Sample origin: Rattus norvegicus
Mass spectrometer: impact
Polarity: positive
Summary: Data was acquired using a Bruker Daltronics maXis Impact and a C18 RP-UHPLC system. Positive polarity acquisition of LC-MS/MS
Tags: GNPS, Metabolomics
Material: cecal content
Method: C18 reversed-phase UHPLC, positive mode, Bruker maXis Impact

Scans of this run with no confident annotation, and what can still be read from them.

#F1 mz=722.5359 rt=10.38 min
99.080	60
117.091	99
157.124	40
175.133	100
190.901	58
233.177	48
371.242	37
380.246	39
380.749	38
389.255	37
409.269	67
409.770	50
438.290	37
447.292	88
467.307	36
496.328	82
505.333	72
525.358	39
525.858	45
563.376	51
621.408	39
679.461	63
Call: By mass alone: 117.091 C6H13O2+.

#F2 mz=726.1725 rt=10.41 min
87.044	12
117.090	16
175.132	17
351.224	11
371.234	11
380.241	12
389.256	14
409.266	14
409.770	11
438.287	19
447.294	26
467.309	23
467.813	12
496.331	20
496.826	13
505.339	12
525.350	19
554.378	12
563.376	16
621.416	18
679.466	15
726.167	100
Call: By mass alone: 87.044 C4H7O2+.

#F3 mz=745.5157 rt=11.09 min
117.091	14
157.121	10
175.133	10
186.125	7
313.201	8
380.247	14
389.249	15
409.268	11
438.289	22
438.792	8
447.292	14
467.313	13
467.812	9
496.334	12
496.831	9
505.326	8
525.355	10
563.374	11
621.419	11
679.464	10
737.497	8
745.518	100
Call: By mass alone: 117.091 C6H13O2+.
